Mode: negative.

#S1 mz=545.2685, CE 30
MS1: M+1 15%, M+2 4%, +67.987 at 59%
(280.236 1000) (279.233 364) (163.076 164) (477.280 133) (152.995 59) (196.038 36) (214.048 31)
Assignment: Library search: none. No formula scored well. Retention time: 2.8 min.

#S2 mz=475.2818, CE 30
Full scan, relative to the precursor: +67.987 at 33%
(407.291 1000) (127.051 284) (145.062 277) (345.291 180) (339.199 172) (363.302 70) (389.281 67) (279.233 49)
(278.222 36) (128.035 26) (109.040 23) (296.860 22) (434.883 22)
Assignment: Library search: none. Formula candidates: C26H39N2O6- 0.52. If right, neutral C26H40N2O6, [M-H]-. Assuming C26H39N2O6-: main product ions: 389.281 C23H37N2O3-, 345.291 C22H37N2O-, 279.233 C18H31O2-, 145.062 C5H9N2O3-, 127.051 C5H7N2O2-. Retention time: 2.8 min.

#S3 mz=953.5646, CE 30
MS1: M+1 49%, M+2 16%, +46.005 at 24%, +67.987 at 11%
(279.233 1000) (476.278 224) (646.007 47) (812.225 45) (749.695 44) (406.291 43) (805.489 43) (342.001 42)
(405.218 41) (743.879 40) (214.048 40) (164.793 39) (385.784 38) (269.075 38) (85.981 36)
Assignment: Tentative composition C46H87N2O14P2-. Class: Glycerophospholipids. Confidence 0.84. Retention time: 2.8 min.
Peak formulas, by exact mass: 214.048 C5H13NO6P-; 279.233 C18H31O2-

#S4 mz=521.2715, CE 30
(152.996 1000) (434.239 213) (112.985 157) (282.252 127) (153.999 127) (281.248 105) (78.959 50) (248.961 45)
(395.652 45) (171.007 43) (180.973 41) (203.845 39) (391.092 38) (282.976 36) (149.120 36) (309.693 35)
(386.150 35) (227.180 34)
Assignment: Likely the lipid LPS 18:2 (C24H44NO9P, [M-H]-). The selected precursor is its M+1 isotope peak. Confidence 0.85. Retention time: 2.8 min.

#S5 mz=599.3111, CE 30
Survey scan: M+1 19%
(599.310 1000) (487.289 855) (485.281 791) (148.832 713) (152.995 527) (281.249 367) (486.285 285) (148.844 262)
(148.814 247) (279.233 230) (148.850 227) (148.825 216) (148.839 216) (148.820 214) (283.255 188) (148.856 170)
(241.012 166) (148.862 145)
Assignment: Tentative composition C27H50O12P-. The selected precursor is its M+2 isotope peak. Retention time: 2.7 min.

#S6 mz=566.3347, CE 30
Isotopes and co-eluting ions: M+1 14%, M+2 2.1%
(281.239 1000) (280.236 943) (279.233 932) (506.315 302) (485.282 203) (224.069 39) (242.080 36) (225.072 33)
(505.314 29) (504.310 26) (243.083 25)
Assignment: Likely the lipid LPC 18:2 (C26H50NO7P, [M+HCOO]-). The selected precursor is its M+2 isotope peak. Confidence 0.83. Retention time: 2.8 min.

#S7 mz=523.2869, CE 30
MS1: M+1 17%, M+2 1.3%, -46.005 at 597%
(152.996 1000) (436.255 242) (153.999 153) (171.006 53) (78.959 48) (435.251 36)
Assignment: The ion is C24H45NO9P-. Class: Glycerophospholipids. The selected precursor is its M+1 isotope peak. Confidence 0.98. Retention time: 2.8 min.

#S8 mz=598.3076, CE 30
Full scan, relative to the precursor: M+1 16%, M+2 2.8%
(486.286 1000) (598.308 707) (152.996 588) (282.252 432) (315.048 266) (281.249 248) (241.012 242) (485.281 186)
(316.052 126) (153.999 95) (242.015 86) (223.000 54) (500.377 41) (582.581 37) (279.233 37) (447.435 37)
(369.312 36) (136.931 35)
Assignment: The ion is C27H50O12P-. Class: Glycerophospholipids. The selected precursor is its M+1 isotope peak. Confidence 0.98. Retention time: 2.8 min.

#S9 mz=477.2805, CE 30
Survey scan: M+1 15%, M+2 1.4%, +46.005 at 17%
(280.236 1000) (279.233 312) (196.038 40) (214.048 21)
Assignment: The ion is C23H43NO7P-. The selected precursor is its M+1 isotope peak. Retention time: 2.8 min.

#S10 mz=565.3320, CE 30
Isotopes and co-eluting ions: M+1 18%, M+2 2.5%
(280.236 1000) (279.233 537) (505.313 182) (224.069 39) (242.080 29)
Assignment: The ion is C27H51NO9P-. The selected precursor is its M+1 isotope peak. Retention time: 2.8 min.

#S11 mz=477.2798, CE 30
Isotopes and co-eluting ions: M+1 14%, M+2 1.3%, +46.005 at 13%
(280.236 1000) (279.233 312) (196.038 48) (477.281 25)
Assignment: The ion is C23H43NO7P-. The selected precursor is its M+1 isotope peak. Retention time: 2.7 min.

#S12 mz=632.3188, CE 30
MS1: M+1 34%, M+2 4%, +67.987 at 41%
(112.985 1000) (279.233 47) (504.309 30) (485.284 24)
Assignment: Tentative composition C28H52NNaO11P-. Another ion of the same compound would help confirm this. Confidence 0.76. Retention time: 2.7 min.
Peak formulas, by exact mass: 112.985 C2H2NaO4-; 279.233 C18H31O2-

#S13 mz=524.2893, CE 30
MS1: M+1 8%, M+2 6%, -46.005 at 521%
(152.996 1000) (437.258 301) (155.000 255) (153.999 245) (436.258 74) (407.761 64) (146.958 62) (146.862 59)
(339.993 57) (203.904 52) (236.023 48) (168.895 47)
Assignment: Tentative composition C24H45NO9P-. Class: Glycerophospholipids. The selected precursor is its M+2 isotope peak. Confidence 0.89. Retention time: 2.8 min.

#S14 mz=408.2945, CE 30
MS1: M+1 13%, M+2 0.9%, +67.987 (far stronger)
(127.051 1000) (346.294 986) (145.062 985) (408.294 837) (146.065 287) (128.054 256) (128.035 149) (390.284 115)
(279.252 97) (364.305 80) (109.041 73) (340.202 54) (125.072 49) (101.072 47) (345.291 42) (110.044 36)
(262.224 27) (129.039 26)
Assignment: Likely the lipid FA 18:2 amide of glutamine (C23H40N2O4, [M-H]-). The selected precursor is its M+1 isotope peak. Confidence 0.83. Retention time: 2.8 min.

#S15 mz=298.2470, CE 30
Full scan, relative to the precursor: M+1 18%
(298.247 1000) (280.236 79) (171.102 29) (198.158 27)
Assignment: The ion is C18H33O3-. The selected precursor is its M+1 isotope peak. Retention time: 2.7 min.

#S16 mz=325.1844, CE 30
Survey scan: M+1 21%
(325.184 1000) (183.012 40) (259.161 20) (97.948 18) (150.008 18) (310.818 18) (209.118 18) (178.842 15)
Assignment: Tentative composition C18H29O3S-. Retention time: 2.7 min.

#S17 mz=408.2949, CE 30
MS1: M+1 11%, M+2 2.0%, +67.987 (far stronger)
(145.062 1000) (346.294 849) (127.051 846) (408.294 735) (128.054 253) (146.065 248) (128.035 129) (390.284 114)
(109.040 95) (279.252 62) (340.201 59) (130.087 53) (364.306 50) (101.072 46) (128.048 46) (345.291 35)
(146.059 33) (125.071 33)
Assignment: Likely the lipid FA 18:2 amide of glutamine (C23H40N2O4, [M-H]-). The selected precursor is its M+1 isotope peak. Confidence 0.85. Retention time: 2.9 min.

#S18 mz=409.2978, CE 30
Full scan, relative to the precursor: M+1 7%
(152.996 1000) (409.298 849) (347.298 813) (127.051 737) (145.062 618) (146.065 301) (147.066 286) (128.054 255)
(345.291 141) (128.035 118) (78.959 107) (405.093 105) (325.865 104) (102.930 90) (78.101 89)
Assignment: Tentative composition C23H39N2O4-. The selected precursor is its M+2 isotope peak. Retention time: 2.8 min.

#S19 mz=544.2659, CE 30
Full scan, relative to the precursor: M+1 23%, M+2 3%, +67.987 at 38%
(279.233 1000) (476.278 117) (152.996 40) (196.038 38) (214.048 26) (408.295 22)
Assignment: Likely the lipid LPE 18:2 (C23H44NO7P, [M-H+HCOONa]-). Another ion of the same compound would help confirm this. Confidence 0.88. Retention time: 2.8 min.
Peak formulas, by exact mass: 279.233 C18H31O2-

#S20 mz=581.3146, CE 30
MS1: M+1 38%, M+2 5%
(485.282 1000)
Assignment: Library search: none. No formula scored well. Retention time: 2.8 min.

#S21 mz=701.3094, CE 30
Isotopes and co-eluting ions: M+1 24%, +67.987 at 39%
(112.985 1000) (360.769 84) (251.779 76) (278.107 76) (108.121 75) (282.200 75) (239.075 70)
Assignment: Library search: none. Formula candidates: C43H40F3N4O2- 0.35. Retention time: 2.9 min.

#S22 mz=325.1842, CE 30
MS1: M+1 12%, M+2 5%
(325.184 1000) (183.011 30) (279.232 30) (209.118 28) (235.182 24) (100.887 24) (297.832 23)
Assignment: Tentative composition C18H29O3S-. A better scan would help confirm this. Retention time: 2.9 min.

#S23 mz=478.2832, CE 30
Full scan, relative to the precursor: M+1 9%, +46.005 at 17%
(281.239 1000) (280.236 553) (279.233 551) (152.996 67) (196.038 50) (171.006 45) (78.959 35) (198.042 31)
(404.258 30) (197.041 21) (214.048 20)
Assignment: A weak lead: LPE 18:2, C23H44NO7P, [M-H]-. The selected precursor is its M+2 isotope peak. Confidence 0.66. Retention time: 2.8 min.

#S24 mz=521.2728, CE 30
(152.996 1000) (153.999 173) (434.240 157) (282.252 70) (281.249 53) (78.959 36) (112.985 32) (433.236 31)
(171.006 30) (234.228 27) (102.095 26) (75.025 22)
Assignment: Likely the lipid LPS 18:2 (C24H44NO9P, [M-H]-). The selected precursor is its M+1 isotope peak. Confidence 0.78. Retention time: 2.7 min.

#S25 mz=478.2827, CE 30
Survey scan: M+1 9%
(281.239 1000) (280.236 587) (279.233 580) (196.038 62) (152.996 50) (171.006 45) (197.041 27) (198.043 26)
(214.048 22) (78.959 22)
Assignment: Likely the lipid LPE 18:2 (C23H44NO7P, [M-H]-). The selected precursor is its M+2 isotope peak. Confidence 0.71. Retention time: 2.7 min.

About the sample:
Source: Helicoverpa armigera
Acquired on: Thermo Fusion Tribrid Orbitrap
Sample metadata: medium: artificial diet; treatment: artificial diet with rCanPI-7 protease inhibitor; material: whole larvae; time: early response (0.5-6 h); method: negative mode; chromatography: Reversed phase; ACQUITY UPLC HSS T3 (100 x 2.1mm,1.8um)
Data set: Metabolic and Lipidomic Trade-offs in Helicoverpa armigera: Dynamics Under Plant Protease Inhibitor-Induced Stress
